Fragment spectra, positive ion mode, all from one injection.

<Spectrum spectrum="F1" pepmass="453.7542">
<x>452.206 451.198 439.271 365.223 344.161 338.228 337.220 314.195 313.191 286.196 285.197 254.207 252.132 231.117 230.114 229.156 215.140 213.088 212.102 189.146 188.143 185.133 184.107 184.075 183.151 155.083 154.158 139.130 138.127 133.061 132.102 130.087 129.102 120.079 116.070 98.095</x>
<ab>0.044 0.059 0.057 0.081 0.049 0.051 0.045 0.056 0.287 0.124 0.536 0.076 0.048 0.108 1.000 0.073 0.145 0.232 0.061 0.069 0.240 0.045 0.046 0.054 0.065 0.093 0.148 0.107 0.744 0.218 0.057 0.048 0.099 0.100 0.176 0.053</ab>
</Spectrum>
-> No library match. No formula scored well. By mass alone: 154.158 C10H20N+, 116.070 C5H10NO2+, 98.095 C6H12N+. RT = 6.4 min

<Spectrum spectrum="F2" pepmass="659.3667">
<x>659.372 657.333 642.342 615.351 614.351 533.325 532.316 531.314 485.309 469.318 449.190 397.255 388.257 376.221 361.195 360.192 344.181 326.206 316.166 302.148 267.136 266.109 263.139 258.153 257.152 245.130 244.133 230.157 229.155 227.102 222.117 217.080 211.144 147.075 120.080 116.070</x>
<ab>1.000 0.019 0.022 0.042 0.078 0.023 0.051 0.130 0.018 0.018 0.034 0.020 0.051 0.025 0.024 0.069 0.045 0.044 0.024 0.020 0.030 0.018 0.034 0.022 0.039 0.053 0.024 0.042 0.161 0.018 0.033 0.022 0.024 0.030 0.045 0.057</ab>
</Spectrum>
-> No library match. Candidate ion formulas, none certain: C32H55N2O12+, score 0.11. Losses from the precursor: NH3 to 642.342, CH3NO to 614.351. By mass alone: 116.070 C5H10NO2+. RT = 6.6 min

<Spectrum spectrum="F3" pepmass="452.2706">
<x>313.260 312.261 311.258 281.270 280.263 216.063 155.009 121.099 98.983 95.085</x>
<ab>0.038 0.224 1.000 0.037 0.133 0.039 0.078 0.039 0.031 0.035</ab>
<annotation>"" "" "C19H35O3+ (C2H8NO4P lost)" "" "C18H34NO+ (C3H9O6P lost)" "" "C3H8O5P+" "" "" ""</annotation>
</Spectrum>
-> A weak lead: LPE 16:1, C21H42NO7P, [M+H]+. RT = 9.8 min

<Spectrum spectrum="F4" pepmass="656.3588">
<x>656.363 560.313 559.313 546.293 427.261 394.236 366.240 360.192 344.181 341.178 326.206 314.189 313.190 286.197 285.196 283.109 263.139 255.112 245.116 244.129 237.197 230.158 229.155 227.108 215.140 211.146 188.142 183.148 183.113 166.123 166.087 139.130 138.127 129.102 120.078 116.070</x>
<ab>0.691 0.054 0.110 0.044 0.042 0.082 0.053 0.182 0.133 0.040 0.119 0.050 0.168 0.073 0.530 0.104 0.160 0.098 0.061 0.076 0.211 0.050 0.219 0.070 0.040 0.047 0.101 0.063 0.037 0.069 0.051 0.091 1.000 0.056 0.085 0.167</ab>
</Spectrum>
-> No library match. No formula scored well. By mass alone: 166.123 C10H16NO+, 116.070 C5H10NO2+. RT = 6.7 min

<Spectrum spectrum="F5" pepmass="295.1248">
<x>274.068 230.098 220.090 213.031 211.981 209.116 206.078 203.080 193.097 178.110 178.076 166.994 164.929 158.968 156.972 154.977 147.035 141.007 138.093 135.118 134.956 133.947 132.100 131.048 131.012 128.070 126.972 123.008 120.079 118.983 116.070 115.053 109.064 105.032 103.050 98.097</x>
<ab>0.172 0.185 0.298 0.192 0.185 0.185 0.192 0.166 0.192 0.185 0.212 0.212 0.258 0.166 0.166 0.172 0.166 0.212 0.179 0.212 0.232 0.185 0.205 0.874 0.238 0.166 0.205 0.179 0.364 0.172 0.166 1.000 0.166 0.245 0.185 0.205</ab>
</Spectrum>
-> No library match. No formula scored well. By mass alone: 135.118 C10H15+, 116.070 C5H10NO2+, 98.097 C6H12N+. RT = 7.6 min

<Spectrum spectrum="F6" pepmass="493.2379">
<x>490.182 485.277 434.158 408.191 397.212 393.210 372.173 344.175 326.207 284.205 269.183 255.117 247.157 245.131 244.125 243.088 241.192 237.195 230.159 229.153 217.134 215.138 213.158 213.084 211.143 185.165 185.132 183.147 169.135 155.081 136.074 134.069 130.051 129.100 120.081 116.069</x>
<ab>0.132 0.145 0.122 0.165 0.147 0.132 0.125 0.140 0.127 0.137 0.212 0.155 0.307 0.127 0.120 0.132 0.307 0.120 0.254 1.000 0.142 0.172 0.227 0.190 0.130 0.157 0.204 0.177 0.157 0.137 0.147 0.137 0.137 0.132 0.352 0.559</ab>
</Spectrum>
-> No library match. No formula scored well. Losses from the precursor: C12H20O10 to 169.135. By mass alone: 116.069 C5H10NO2+. RT = 6.7 min

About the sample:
Organism: Photorhabdus or Xenorhabdus
Mass spectrometer: impact
Study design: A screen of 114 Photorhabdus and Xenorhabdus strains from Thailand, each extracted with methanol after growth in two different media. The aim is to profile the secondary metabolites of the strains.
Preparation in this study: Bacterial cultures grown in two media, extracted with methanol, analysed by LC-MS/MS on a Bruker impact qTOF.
Material: bacterial culture extract
Method: Bruker impact qTOF LC-MS/MS
Extract: methanol
Title: PhotoXeno Thai screen
